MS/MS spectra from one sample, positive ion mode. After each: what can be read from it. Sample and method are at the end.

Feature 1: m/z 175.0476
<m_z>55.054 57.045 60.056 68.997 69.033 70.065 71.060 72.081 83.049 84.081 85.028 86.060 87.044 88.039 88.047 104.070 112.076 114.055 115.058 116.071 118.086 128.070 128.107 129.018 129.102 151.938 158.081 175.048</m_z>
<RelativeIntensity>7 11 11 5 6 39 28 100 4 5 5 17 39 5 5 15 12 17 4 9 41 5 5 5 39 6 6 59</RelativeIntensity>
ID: Ion formula C7H8N2NaO2+; adduct and structure open. Another ion of the same compound would help confirm this. It comes off at 1.1 min.

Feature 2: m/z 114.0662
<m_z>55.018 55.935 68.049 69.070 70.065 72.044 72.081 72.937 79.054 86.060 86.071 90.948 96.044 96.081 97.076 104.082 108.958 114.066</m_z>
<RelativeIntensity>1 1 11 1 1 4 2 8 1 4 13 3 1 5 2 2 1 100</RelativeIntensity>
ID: [M+H]+ of C4H7N3O; best candidate, uncertain: Creatinine, CN1CC(=O)NC1=N. It comes off at 1.1 min.

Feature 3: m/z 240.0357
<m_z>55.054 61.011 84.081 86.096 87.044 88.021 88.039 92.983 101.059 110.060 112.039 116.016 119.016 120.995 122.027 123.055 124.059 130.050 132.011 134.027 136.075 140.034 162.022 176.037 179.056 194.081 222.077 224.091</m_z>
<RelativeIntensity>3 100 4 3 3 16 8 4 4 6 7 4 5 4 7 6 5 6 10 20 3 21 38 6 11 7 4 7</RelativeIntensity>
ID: Tentative composition C7H14NO4S2+. Likely class: Carboxylic acids and derivatives. (p = 0.69). It comes off at 1.3 min.
Possible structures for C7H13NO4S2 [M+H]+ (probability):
  CSC[S+]([O-])CC(NC(C)=O)C(=O)O (in silico): 0.11
  something else: 0.89
Peaks:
  m/z 61.011 C2H5S+
  m/z 88.021 C3H6NS+
  m/z 88.039 C3H6NO2+
  m/z 110.060 C6H8NO+
  m/z 112.039 C5H6NO2+
  m/z 116.016 C4H6NOS+
  m/z 119.016 C4H7O2S+
  m/z 122.027 C3H8NO2S+
  m/z 130.050 C5H8NO3+
  m/z 132.011 C4H6NO2S+
  m/z 134.027 C4H8NO2S+
  m/z 140.034 C6H6NO3+
  m/z 162.022 C5H8NO3S+ (C2H6OS lost)
  m/z 176.037 C6H10NO3S+ (CH4OS lost)

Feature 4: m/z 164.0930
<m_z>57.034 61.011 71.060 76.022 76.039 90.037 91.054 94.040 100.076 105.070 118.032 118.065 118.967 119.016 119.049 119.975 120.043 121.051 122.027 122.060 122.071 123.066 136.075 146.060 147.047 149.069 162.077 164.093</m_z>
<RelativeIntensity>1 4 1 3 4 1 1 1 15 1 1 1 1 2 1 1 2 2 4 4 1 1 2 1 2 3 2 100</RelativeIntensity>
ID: Tentative composition C7H10N5+. It comes off at 1.3 min.

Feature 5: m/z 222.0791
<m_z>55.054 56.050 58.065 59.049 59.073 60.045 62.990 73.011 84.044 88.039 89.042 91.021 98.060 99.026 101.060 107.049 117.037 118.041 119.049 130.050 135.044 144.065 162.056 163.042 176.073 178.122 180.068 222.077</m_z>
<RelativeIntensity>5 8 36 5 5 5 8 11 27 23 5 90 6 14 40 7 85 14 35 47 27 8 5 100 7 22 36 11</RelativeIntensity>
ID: Likely N-Acetyl-S- (3-hydroxypropyl)-cysteine, CC(=O)NC(CSCCCO)C(=O)O (C8H15NO4S, [M+H]+). Likely class: Carboxylic acids and derivatives. (p = 0.75). It comes off at 1.5 min.
Possible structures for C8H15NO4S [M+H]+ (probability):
  N-Acetyl-S- (3-hydroxypropyl)-cysteine, CC(=O)NC(CSCCCO)C(=O)O: 0.75
  N-Acetyl-S-(2-hydroxypropyl)-cysteine, CC(=O)NC(CSCC(C)O)C(=O)O: 0.04
  something else: 0.21
Peaks:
  m/z 55.054 C4H7+
  m/z 56.050 C3H6N+
  m/z 58.065 C3H8N+
  m/z 59.049 C3H7O+
  m/z 60.045 C2H6NO+
  m/z 62.990 CH3OS+
  m/z 73.011 C3H5S+
  m/z 84.044 C4H6NO+
  m/z 88.039 C3H6NO2+
  m/z 91.021 C3H7OS+
  m/z 98.060 C5H8NO+
  m/z 99.026 C5H7S+
  m/z 101.060 C5H9O2+
  m/z 107.049 C7H7O+
  m/z 117.037 C5H9OS+
  m/z 119.049 C8H7O+
  m/z 130.050 C5H8NO3+ (*CC(NC(C)=O)C(=O)O)
  m/z 135.044 C8H7O2+ (H9NO2S lost)
  m/z 144.065 C6H10NO3+ (C2H6OS lost)
  m/z 163.042 C6H11O3S+ (*C(CSCCCO)C(=O)O)
  m/z 180.068 C6H14NO3S+ (C2H2O lost)
  m/z 222.077 C8H16NO4S+ (precursor)

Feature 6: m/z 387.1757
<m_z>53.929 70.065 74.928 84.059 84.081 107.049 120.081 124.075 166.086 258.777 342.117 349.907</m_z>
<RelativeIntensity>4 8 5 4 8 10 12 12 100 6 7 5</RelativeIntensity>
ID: Formula candidates: C17H27N2O8+ (score 0.57, explains 72%). If C17H27N2O8+: main product ions: 342.117 C15H20NO8+, 166.086 C9H12NO2+, 124.075 C7H10NO+, 120.081 C8H10N+, 107.049 C7H7O+, 84.081 C5H10N+, 70.065 C4H8N+. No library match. It comes off at 1.6 min.

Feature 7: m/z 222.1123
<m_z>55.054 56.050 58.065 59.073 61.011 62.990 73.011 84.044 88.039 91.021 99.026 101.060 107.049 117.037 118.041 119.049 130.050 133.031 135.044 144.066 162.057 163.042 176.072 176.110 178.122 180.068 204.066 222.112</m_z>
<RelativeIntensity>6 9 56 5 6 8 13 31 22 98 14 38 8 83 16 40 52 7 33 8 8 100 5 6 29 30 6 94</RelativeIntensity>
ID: Tentative composition C12H16NO3+. It comes off at 1.6 min.

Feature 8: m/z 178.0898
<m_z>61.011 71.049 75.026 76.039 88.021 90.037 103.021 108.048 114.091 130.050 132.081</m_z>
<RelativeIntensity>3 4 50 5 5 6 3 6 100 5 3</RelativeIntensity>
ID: Tentative composition C7H16NO2S+. (p = 0.79). It comes off at 2.3 min.
Peaks:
  m/z 75.026 C3H7S+
  m/z 76.039 C2H6NO2+
  m/z 88.021 C3H6NS+ (C4H10O2 lost)
  m/z 90.037 C3H8NS+ (C4H8O2 lost)
  m/z 108.048 C3H10NOS+ (C4H6O lost)
  m/z 114.091 C6H12NO+ (CH4OS lost)

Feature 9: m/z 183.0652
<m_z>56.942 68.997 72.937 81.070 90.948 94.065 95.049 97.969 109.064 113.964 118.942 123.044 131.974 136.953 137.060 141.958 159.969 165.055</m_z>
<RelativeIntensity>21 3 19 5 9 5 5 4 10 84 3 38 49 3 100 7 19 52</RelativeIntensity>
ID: C9H11O4+; most likely C9H10O4 as [M+H]+. No structure assigned. Some main peaks are unassigned, so the spectrum may be mixed. It comes off at 2.3 min.

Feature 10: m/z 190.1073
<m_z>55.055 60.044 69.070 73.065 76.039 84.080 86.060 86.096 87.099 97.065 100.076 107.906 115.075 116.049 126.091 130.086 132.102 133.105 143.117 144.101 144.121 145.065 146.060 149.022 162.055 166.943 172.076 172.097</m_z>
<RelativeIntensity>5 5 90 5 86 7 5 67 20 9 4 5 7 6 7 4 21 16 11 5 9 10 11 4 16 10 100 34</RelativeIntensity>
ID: Ion formula C8H16NO4+; adduct and structure open. Likely class: Carboxylic acids and derivatives. (p = 1.00). It comes off at 2.5 min.
Peaks:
  m/z 55.055 C4H7+
  m/z 60.044 C2H6NO+
  m/z 69.070 C5H9+
  m/z 73.065 C4H9O+
  m/z 76.039 C2H6NO2+
  m/z 84.080 C5H10N+
  m/z 86.060 C4H8NO+
  m/z 86.096 C5H12N+
  m/z 97.065 C6H9O+ (C2H7NO3 lost)
  m/z 100.076 C5H10NO+ (C3H6O3 lost)
  m/z 115.075 C6H11O2+ (C2H5NO2 lost)
  m/z 126.091 C7H12NO+ (CH2O2 + H2O lost)
  m/z 130.086 C6H12NO2+ (C2H4O2 lost)
  m/z 132.102 C6H14NO2+ (C2H2O2 lost)
  m/z 144.101 C7H14NO2+ (CH2O2 lost)
  m/z 172.097 C8H14NO3+ (H2O lost)

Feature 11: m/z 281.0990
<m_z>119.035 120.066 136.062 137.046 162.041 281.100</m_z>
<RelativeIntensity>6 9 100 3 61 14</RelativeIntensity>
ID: [M+H]+ of C10H12N6O4; best candidate, uncertain: 3-hydroxy-2-(7H-purin-6-ylcarbamoylamino)butanoic acid, CC(O)C(NC(=O)Nc1ncnc2nc[nH]c12)C(=O)O. (p = 0.66). It comes off at 3.1 min.
Possible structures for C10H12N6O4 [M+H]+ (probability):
  3-hydroxy-2-(7H-purin-6-ylcarbamoylamino)butanoic acid, CC(O)C(NC(=O)Nc1ncnc2nc[nH]c12)C(=O)O: 0.66
  something else: 0.34
Peaks:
  m/z 119.035 C5H3N4+
  m/z 120.066 C4H10NO3+
  m/z 136.062 C5H6N5+
  m/z 162.041 C6H4N5O+
  m/z 281.100 C10H13N6O4+ (precursor)

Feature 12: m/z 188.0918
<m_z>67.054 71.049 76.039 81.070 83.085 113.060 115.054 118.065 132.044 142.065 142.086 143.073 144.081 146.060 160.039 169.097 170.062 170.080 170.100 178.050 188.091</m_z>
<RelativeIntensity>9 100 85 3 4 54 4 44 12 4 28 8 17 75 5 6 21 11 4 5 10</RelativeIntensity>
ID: C8H14NO4+; most likely C8H13NO4 as [M+H]+. No structure assigned. Likely class: Carboxylic acids and derivatives. (p = 0.72). It comes off at 3.2 min.
Possible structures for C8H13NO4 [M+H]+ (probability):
  CCCC(=O)CC(=O)NCC(=O)O (in silico): 0.17
  something else: 0.83
Peaks:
  m/z 67.054 C5H7+
  m/z 71.049 C4H7O+
  m/z 76.039 C2H6NO2+
  m/z 113.060 C6H9O2+ (C2H5NO2 lost)
  m/z 142.086 C7H12NO2+ (CH2O2 lost)
  m/z 188.091 C8H14NO4+ (precursor)

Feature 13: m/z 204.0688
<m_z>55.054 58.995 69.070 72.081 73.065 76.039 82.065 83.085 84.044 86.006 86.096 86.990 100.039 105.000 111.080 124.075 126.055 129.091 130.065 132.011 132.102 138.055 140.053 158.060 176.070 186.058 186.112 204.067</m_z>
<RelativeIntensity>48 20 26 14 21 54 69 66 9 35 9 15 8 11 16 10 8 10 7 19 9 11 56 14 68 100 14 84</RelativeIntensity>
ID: Precursor loses H2O to 186.058, CH2O2 + H2O to 140.053. By mass alone: 132.102 C6H14NO2+, 129.091 C7H13O2+, 126.055 C6H8NO2+, 124.075 C7H10NO+, 111.080 C7H11O+, 100.039 C4H6NO2+, 86.096 C5H12N+, 84.044 C4H6NO+, 83.085 C6H11+, 82.065 C5H8N+, 76.039 C2H6NO2+, 73.065 C4H9O+, 72.081 C4H10N+, 69.070 C5H9+, 55.054 C4H7+. No formula scored well. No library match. It comes off at 3.2 min.

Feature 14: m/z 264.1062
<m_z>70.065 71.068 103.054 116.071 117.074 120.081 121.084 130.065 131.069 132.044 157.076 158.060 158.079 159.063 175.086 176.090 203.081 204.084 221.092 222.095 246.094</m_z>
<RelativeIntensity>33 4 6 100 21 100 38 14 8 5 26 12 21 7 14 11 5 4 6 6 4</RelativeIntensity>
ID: C13H15N2O4+; most likely C13H14N2O4 as [M+H]+. No structure assigned. The selected precursor is its M+1 isotope peak. (p = 0.81). It comes off at 3.8 min.

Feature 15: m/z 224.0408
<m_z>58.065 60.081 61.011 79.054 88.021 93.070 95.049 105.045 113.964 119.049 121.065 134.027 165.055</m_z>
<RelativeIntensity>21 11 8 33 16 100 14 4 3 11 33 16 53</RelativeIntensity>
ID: C7H14NO3S2+; most likely C7H13NO3S2 as [M+H]+. No structure assigned. Likely class: Carboxylic acids and derivatives. This scan alone may not settle the call. (p = 0.88). It comes off at 3.9 min.
Possible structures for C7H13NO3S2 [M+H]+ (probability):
  2-acetamido-3-(methylsulfanylmethylsulfanyl)propanoic acid, CSCSCC(NC(C)=O)C(=O)O: 0.33
  2-acetamido-4-(methyldisulfanyl)butanoic acid, CSSCCC(NC(C)=O)C(=O)O: 0.04
  something else: 0.63
Peaks:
  m/z 58.065 C3H8N+
  m/z 60.081 C3H10N+
  m/z 61.011 C2H5S+
  m/z 79.054 C6H7+
  m/z 88.021 C3H6NS+
  m/z 93.070 C7H9+
  m/z 95.049 C6H7O+
  m/z 134.027 C4H8NO2S+ (C3H6OS lost)

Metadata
Source: Mus musculus
Acquired on: Q Exactive
Material: feces
Extract: 70% methanol
Genotype: heterozygous Baat knockout
Study: BAAT knockout mouse metabolome
